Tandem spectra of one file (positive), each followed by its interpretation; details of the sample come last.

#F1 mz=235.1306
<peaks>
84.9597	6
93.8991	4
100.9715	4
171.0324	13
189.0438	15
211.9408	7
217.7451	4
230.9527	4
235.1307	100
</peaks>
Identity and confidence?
Best ion formula, uncertain: C12H20NaO3+. This ion alone may not settle the call. RT 133 s.

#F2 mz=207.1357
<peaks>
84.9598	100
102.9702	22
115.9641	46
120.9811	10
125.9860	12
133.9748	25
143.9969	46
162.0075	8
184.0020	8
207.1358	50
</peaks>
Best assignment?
Best ion formula, uncertain: C11H20NaO2+. This ion alone may not settle the call. Much of the strong signal is not assigned to this ion. RT 136 s.

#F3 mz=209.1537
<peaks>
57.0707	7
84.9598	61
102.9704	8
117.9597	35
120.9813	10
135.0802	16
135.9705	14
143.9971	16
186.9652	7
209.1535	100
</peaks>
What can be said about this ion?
Best ion formula, uncertain: C13H21O2+. A better scan would help confirm this. RT 134 s.

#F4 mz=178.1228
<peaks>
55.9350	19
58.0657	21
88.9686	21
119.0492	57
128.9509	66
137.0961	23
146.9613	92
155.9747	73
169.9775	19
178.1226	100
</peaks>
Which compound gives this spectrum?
Best ion formula, uncertain: C11H16NO+. Much of the strong signal is not assigned to this ion. RT 138 s.

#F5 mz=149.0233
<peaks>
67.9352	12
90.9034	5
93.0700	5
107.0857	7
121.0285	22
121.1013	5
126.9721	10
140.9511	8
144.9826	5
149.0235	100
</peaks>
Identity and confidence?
Best ion formula, uncertain: C8H5O3+. RT 139 s.

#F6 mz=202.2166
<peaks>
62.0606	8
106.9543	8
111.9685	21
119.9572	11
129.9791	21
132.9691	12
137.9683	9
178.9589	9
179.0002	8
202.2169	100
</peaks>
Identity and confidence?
C12H28NO+; most likely C12H27NO as [M+H]+. No structure assigned. RT 133 s.

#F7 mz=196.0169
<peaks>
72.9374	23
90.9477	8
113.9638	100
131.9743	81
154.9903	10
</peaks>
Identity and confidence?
Likely inorganic or metal-containing ion. Estimated probability 0.80. RT 132 s.

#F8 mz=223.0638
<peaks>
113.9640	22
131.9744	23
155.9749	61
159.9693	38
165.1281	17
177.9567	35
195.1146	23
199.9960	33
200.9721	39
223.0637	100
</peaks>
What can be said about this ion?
No formula scored well. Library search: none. RT 139 s.

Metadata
Acquired on: Q Exactive
Sample metadata: run type: blank
Title: Cheese culture extracts 20190516
